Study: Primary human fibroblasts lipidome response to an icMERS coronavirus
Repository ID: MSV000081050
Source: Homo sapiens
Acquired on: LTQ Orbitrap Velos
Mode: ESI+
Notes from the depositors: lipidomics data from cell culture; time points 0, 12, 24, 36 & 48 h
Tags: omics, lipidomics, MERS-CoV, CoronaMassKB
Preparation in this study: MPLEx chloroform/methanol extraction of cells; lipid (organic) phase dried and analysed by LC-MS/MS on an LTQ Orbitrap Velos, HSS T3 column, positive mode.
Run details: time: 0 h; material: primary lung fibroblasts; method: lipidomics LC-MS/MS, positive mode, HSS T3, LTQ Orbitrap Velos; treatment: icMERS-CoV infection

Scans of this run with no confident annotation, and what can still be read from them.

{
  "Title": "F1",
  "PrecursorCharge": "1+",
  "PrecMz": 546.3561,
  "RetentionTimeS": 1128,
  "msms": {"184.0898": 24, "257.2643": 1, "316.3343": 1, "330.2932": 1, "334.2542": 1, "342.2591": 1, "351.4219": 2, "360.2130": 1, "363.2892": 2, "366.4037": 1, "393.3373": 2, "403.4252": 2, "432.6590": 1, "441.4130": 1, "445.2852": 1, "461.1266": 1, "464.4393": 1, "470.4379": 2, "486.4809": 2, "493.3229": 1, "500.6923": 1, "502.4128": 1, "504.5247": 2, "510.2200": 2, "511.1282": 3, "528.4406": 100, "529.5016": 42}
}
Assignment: Ion formula C28H53NO7P+; adduct and structure open. A better scan would help confirm this. Much of the strong signal is not assigned to this ion.

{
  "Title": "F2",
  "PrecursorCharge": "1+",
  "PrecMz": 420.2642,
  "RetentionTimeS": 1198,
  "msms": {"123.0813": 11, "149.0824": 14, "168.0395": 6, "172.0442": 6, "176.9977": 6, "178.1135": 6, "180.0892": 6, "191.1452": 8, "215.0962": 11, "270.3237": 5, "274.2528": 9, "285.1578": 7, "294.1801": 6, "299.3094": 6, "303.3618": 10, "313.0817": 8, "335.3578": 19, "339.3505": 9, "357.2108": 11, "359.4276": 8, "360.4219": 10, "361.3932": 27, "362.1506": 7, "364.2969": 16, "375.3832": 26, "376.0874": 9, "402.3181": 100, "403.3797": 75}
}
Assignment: Ion formula C26H34N3O2+; adduct and structure open. This ion alone may not settle the call. Much of the strong signal is not assigned to this ion.

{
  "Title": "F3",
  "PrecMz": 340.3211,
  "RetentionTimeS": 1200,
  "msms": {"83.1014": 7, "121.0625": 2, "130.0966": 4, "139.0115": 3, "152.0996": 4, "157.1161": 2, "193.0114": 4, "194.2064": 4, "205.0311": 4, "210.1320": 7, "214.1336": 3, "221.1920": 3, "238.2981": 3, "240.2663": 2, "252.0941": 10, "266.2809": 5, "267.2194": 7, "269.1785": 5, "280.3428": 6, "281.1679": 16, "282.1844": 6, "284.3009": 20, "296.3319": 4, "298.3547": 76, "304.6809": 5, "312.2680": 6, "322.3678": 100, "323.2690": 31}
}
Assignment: Ion formula probably C21H42NO2+. Much of the strong signal is not assigned to this ion.

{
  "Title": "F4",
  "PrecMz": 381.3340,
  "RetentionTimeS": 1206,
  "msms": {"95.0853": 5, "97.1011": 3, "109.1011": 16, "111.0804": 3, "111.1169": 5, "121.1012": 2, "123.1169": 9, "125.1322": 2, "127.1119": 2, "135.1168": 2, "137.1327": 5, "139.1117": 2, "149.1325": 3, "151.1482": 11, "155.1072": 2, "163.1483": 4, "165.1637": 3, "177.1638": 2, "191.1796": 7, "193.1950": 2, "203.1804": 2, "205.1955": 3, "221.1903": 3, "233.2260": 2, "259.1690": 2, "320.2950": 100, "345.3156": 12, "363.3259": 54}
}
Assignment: Ion C24H45O3+, likely [M+H]+ of C24H44O3; structure open.

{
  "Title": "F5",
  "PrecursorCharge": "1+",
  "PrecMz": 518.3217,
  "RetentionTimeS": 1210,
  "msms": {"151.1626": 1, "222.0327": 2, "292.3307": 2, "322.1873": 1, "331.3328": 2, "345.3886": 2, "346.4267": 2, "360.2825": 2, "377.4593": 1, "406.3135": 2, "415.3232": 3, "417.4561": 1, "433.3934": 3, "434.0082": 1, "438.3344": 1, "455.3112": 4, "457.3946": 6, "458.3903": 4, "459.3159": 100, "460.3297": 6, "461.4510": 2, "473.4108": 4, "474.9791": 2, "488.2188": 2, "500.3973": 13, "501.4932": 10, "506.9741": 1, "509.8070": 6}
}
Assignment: Ion formula probably C24H50NNaO7P+.

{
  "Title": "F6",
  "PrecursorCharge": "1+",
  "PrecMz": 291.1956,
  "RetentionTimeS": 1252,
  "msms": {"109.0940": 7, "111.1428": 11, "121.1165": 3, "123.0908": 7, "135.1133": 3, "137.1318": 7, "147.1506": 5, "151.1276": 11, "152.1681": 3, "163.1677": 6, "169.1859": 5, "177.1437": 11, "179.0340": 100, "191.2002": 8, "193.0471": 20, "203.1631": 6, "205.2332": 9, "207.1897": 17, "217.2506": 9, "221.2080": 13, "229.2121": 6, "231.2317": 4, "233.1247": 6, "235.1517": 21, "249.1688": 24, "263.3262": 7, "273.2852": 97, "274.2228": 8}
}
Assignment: Ion formula C18H27O3+; adduct and structure open. A better scan would help confirm this. Much of the strong signal is not assigned to this ion.

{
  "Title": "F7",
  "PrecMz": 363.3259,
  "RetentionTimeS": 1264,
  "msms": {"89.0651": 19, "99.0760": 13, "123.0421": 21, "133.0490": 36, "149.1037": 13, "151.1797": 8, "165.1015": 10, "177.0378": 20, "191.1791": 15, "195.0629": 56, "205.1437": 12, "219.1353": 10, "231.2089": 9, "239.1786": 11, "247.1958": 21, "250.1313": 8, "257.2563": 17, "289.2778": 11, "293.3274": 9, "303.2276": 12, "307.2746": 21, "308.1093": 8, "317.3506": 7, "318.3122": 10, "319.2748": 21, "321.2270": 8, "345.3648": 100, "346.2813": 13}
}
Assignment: Ion formula probably C24H43O2+. A better scan would help confirm this. Much of the strong signal is not assigned to this ion.

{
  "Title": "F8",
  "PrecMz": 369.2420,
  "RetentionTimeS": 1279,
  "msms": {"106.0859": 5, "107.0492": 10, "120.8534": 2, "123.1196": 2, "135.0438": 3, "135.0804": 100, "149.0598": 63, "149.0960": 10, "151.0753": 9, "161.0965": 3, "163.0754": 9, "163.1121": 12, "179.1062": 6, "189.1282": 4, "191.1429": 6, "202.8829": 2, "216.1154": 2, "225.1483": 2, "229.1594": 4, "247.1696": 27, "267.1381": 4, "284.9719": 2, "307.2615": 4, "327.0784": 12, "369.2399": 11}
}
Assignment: Ion C24H33O3+, likely [M+H]+ of C24H32O3; structure open.
Peaks:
- 107.0492 = C7H7O+
- 135.0804 = C9H11O+
- 149.0598 = C9H9O2+
- 149.0960 = C10H13O+
- 151.0753 = C9H11O2+
- 163.0754 = C10H11O2+
- 163.1121 = C11H15O+
- 179.1062 = C11H15O2+
- 189.1282 = C13H17O+
- 191.1429 = C13H19O+
- 229.1594 = C16H21O+
- 247.1696 = C16H23O2+
- 267.1381 = C18H19O2+
- 369.2399 = C24H33O3+ precursor

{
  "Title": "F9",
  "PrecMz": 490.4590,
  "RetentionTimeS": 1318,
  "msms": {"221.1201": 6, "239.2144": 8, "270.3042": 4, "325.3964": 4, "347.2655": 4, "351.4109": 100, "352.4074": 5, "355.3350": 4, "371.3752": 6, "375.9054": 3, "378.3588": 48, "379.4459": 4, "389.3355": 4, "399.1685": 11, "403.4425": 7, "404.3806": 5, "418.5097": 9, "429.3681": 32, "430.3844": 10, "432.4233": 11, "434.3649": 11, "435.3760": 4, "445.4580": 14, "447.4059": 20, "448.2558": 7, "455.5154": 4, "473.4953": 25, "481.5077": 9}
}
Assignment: Ion formula probably C28H56N7+. A better scan would help confirm this. Much of the strong signal is not assigned to this ion.

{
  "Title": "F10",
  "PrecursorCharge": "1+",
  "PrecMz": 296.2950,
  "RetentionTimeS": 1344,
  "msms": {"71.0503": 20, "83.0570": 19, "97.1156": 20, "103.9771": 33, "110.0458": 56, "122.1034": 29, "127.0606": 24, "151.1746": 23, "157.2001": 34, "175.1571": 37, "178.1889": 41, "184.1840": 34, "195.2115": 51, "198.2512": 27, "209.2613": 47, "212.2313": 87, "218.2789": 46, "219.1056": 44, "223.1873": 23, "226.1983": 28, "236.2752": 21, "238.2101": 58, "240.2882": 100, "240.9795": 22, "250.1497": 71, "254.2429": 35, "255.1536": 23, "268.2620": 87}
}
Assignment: Ion formula probably C19H38NO+. Much of the strong signal is not assigned to this ion.

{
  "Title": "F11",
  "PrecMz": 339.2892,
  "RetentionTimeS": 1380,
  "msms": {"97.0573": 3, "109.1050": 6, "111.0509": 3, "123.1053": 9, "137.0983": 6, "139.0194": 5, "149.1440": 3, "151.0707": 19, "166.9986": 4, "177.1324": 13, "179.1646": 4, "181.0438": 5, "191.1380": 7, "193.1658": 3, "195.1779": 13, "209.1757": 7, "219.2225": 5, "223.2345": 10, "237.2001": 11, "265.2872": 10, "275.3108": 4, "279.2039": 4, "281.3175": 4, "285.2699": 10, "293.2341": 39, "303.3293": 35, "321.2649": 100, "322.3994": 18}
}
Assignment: Ion formula C21H39O3+; adduct and structure open. A better scan would help confirm this. Much of the strong signal is not assigned to this ion.

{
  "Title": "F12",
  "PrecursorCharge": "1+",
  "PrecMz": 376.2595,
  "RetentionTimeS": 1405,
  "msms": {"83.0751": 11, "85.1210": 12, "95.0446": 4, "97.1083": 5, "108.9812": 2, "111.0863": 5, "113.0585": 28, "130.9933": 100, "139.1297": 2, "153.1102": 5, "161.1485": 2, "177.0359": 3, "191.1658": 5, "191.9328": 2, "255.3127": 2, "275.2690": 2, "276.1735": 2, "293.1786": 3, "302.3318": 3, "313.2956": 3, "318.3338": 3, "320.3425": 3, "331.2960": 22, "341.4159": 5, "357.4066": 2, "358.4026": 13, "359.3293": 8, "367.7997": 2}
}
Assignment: Ion formula probably C21H34N3O3+. A better scan would help confirm this. Much of the strong signal is not assigned to this ion.

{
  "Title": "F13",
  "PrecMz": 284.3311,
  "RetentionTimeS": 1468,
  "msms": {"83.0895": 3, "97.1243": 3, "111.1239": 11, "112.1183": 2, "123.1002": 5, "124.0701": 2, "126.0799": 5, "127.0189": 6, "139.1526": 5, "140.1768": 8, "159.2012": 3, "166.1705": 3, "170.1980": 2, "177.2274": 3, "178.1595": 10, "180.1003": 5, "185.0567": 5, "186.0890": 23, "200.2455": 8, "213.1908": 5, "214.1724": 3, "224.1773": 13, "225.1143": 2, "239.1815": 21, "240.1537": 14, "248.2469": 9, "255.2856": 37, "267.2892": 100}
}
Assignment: Ion formula probably C19H42N+. Much of the strong signal is not assigned to this ion.

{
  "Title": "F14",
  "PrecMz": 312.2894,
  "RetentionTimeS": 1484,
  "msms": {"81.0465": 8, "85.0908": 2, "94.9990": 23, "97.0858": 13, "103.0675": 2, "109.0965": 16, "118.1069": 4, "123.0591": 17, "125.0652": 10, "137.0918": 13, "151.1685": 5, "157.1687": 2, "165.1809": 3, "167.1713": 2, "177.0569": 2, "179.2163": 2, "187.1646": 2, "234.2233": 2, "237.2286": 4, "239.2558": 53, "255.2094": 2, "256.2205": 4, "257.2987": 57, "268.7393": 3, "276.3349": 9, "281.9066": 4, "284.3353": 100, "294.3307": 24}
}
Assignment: Ion formula probably C19H38NO2+. Much of the strong signal is not assigned to this ion.

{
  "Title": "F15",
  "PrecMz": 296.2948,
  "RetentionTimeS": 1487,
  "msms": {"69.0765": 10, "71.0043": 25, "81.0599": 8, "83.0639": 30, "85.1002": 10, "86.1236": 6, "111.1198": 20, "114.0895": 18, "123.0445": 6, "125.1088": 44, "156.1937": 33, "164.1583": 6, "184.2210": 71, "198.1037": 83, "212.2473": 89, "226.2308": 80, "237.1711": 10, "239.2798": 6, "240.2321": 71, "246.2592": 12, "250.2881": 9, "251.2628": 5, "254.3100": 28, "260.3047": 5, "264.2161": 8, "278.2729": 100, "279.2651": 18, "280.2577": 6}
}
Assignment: Ion formula probably C19H38NO+. Much of the strong signal is not assigned to this ion.

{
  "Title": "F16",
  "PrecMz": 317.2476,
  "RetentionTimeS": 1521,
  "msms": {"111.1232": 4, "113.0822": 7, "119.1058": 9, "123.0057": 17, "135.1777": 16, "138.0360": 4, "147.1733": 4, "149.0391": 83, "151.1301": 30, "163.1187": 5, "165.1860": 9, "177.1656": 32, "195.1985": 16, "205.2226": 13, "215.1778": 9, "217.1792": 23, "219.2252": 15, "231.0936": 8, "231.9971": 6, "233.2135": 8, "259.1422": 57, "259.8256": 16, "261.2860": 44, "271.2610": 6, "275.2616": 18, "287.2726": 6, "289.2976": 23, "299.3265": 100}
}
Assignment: Ion formula C21H33O2+; adduct and structure open. A better scan would help confirm this. Much of the strong signal is not assigned to this ion.

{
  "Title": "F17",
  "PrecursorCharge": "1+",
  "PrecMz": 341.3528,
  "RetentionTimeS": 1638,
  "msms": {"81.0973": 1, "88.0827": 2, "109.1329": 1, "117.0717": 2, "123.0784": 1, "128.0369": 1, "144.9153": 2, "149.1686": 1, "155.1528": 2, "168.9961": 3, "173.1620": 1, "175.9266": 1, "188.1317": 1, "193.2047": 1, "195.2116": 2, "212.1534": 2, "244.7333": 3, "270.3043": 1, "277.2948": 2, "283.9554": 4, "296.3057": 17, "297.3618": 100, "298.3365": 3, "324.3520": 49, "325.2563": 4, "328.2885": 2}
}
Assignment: Ion formula probably C21H45N2O+. A better scan would help confirm this.

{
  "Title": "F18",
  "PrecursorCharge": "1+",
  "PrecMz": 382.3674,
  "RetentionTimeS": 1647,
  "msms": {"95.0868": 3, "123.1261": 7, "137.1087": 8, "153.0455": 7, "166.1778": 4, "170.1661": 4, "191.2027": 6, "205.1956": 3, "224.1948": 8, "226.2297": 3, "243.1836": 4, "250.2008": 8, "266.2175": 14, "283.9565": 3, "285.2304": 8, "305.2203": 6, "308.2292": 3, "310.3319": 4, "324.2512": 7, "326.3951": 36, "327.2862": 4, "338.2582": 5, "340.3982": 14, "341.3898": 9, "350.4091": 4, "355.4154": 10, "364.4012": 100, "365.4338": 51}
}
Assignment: Ion formula probably C24H48NO2+. Much of the strong signal is not assigned to this ion.

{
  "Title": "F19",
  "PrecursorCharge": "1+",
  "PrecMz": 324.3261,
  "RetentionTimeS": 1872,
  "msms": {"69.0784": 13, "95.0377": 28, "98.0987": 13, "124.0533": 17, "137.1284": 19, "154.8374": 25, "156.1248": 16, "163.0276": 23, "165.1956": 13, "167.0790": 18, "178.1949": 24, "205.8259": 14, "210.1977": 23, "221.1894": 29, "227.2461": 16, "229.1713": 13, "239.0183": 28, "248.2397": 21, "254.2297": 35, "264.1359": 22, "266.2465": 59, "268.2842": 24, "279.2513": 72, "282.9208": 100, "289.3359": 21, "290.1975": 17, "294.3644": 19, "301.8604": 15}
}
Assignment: Ion formula probably C21H42NO+. Much of the strong signal is not assigned to this ion.
